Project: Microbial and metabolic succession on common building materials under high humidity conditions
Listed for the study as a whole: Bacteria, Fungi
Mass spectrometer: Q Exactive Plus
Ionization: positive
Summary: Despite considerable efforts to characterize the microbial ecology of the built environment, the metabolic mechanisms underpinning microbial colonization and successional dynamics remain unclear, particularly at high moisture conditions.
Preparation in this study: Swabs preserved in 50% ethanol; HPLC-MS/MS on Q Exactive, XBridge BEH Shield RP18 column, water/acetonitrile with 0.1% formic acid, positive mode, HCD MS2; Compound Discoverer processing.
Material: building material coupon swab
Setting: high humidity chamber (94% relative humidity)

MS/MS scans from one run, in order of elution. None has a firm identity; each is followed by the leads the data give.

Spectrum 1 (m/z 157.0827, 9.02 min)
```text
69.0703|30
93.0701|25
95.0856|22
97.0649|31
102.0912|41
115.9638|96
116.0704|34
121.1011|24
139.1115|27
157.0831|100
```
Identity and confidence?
Ion formula probably C6H14NaO3+. Another ion of the same compound would help confirm this. Some main peaks are unassigned, so the spectrum may be mixed.

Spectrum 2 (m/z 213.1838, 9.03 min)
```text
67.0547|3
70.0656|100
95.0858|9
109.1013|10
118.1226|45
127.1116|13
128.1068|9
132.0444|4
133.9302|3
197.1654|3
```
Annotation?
Small ions: 127.1116 C8H15O+, 109.1013 C8H13+, 95.0858 C7H11+. No confident formula. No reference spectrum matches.

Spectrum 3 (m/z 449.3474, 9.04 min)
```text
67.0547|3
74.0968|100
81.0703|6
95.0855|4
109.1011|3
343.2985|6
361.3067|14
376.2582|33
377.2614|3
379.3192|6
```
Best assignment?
Small ions: 81.0703 C6H9+, 74.0968 C4H12N+. Formula candidates: C25H45N4O3+ 0.33. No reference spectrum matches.

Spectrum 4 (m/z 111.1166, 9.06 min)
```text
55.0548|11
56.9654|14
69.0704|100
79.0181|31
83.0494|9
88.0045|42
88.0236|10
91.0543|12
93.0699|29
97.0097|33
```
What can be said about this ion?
Composition C8H15+; not identified further.

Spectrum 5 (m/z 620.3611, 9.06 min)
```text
97.1013|12 "C7H13+"
125.0959|26 "C8H13O+"
153.0904|13 "C9H13O2+"
171.1009|53 "C9H15O3+"
189.1115|28 "C9H17O4+"
227.1269|100 "C12H19O4+"
245.1378|13 "C12H21O5+"
379.2100|8
397.2211|40 "C21H33O7+"
415.2315|28 "C21H35O8+"
```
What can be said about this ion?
Ion formula probably C30H54NO12+.

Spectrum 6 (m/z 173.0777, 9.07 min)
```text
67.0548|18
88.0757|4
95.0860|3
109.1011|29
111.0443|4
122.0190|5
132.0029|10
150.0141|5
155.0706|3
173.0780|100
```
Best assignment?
Ion formula probably C6H14NaO4+. This scan alone may not settle the call.

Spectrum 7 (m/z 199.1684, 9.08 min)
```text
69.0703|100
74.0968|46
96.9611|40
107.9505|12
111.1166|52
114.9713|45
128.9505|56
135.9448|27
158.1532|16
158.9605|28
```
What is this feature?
Likely formula C12H22O2 ([M+H]+, ion C12H23O2+). Some main peaks are unassigned, so the spectrum may be mixed.

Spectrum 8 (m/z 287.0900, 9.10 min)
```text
69.0705|16 "C5H9+"
95.0860|10
111.1170|17
135.1167|11
153.0178|100 "C7H5O4+"
161.0592|95 "C10H9O2+"
241.0491|49 "C14H9O4+"
259.0596|16 "C14H11O5+"
269.0437|24
287.0911|90 "precursor"
```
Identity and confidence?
[M+H]+ of C16H14O5, probably isosakuranetin, COc1ccc(C2CC(=O)c3c(O)cc(O)cc3O2)cc1.
Ranked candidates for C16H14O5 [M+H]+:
  isosakuranetin, COc1ccc(C2CC(=O)c3c(O)cc(O)cc3O2)cc1 0.78
  something else 0.22

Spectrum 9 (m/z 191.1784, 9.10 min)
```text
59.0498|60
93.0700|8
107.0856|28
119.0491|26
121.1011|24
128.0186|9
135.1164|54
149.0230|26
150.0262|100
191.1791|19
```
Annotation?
Ion formula probably C14H23+. This scan alone may not settle the call. Some main peaks are unassigned, so the spectrum may be mixed.

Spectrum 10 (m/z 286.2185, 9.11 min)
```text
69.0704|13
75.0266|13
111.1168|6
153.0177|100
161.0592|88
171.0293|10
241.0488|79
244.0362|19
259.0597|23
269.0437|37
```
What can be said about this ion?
Small ions: 111.1168 C8H15+, 69.0704 C5H9+. No confident formula. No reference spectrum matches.

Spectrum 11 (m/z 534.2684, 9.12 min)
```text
60.9162|6
67.0618|7
73.0383|8
106.0657|7
139.0386|7 "C7H7O3+"
173.1318|100 "C13H17+"
212.2077|7
351.1942|16 "C23H27O3+"
379.1886|14
511.5492|8
```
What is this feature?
Ion formula probably C28H40NO9+. This scan alone may not settle the call.

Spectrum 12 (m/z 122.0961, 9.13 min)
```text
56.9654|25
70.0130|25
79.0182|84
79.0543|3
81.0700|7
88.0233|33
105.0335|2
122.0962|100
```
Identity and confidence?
Ion formula probably C8H12N+. This scan alone may not settle the call. Some main peaks are unassigned, so the spectrum may be mixed.

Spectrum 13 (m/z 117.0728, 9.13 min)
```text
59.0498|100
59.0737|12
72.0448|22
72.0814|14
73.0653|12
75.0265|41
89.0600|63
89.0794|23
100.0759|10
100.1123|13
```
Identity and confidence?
Mass differences fit CO to 89.0794, C3H6 to 75.0265. No confident formula. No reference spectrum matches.

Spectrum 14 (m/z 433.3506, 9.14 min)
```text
67.0547|51 "C5H7+"
81.0702|89 "C6H9+"
93.0701|38 "C7H9+"
95.0856|85 "C7H11+"
107.0854|37 "C8H11+"
109.1010|51 "C8H13+"
121.1010|63 "C9H13+"
135.1163|44 "C10H15+"
149.1320|41 "C11H17+"
361.3083|100 "C24H41O2+"
```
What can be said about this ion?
Likely formula C24H48O6 ([M+H]+, ion C24H49O6+).
Ranked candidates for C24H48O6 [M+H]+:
  CCCCCCCC(O)C(O)CCC(O)C(O)CCCCCCCCCCC(=O)O (in silico) 0.06
  Tetrasclerol F, CCCCCCCCCC(O)C(O)CCC(O)C(O)CCCCCCCCC(=O)O 0.04
  something else 0.90

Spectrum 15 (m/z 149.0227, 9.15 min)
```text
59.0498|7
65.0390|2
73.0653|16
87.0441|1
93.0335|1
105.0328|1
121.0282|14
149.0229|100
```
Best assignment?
Composition C8H5O3+; not identified further.

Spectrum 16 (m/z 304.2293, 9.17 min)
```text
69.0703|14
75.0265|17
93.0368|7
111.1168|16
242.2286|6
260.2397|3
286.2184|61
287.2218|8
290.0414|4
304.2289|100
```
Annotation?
Mass differences fit H2O to 286.2184. Small ions: 111.1168 C8H15+, 69.0703 C5H9+. Formula candidates: C16H34NO2S+ 0.48. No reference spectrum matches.

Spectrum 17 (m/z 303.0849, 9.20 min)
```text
69.0704|8 "C5H9+"
75.0265|7
111.1168|7
242.2294|2
243.0645|9 "C14H11O4+"
260.2389|2
271.0589|14 "C15H11O5+"
286.2184|25
288.0612|13 "C15H12O6+•"
303.0851|100 "precursor"
```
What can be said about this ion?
Likely formula C16H14O6 ([M+H]+, ion C16H15O6+).

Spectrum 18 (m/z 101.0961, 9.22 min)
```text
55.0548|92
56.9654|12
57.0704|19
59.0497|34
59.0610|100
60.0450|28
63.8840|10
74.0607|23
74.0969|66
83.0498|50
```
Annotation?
Likely formula C6H12O ([M+H]+, ion C6H13O+).

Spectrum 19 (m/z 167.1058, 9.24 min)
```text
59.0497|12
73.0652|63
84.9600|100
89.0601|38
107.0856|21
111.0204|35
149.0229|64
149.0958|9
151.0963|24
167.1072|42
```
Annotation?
Ion formula probably C10H15O2+. Some main peaks are unassigned, so the spectrum may be mixed.

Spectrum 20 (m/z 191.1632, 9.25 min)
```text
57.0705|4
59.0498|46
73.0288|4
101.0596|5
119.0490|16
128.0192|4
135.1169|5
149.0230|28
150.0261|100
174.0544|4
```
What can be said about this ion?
Ion formula probably C10H23O3+. Some main peaks are unassigned, so the spectrum may be mixed.

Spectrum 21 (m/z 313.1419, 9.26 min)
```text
91.0544|100 "C7H7+"
92.0578|5
149.0228|45 "C8H5O3+"
257.0439|6
```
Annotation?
Tentatively Benzyl butyl phthalate, CCCCOC(=O)c1ccccc1C(=O)OCc1ccccc1 or a related isomer (C19H20O4, [M+H]+). Likely class: Benzene and substituted derivatives.
Ranked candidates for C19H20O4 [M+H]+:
  Benzyl butyl phthalate, CCCCOC(=O)c1ccccc1C(=O)OCc1ccccc1 0.53
  something else 0.47

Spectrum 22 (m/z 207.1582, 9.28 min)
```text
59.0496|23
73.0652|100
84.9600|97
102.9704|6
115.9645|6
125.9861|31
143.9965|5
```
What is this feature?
Composition C10H23O4+; not identified further. This scan alone may not settle the call. Some main peaks are unassigned, so the spectrum may be mixed.

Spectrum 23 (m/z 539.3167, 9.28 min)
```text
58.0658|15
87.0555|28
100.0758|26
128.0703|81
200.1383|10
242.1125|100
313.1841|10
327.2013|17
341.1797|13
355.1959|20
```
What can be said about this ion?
Small ions: 100.0758 C5H10NO+, 87.0555 C3H7N2O+, 58.0658 C3H8N+. Formula candidates: C25H43N6O7+ 0.12. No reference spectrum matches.

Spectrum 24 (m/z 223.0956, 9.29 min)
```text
149.0228|100 "C8H5O3+"
150.0262|5
177.0540|11 "C10H9O3+"
```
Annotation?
Likely formula C12H14O4 ([M+H]+, ion C12H15O4+).
Ranked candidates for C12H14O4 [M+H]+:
  Diethyl phthalate, CCOC(=O)c1ccccc1C(=O)OCC 0.48
  Monobutyl phthalate, CCCCOC(=O)c1ccccc1C(=O)O 0.11
  something else 0.41

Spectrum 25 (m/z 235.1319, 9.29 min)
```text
101.0598|22 "C5H9O2+"
157.1003|29 "C12H13+"
159.0648|25
159.1166|35 "C12H15+"
173.0804|28
175.1114|30 "C12H15O+"
185.0955|24 "C13H13O+"
189.1268|23 "C13H17O+"
217.1059|36
235.1318|100 "precursor"
```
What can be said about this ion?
Composition C14H19O3+; not identified further.

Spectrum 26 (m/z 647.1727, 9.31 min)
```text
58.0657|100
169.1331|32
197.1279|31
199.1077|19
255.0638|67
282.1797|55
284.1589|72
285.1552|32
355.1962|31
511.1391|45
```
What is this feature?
Small ions: 58.0657 C3H8N+. No confident formula. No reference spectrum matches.

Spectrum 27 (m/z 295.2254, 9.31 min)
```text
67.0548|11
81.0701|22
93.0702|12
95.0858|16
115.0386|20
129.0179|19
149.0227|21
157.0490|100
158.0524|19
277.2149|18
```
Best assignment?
Ion formula probably C18H31O3+. Some main peaks are unassigned, so the spectrum may be mixed.

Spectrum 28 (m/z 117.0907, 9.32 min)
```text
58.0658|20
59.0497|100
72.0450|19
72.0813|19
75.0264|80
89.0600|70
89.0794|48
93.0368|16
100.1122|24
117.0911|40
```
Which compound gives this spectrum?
Ion formula probably C6H13O2+. Some main peaks are unassigned, so the spectrum may be mixed.

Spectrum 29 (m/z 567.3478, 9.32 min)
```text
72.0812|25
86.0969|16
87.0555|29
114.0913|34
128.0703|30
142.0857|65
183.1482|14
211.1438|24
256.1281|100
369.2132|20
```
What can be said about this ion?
Small ions: 114.0913 C6H12NO+, 87.0555 C3H7N2O+, 86.0969 C5H12N+, 72.0812 C4H10N+. Possible markers: 86.0969 (leucine or isoleucine immonium). No confident formula. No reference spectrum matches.

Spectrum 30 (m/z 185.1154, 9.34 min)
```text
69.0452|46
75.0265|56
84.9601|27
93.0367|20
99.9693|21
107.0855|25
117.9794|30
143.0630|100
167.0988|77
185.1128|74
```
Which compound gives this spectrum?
Small ions: 107.0855 C8H11+. No confident formula. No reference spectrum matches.
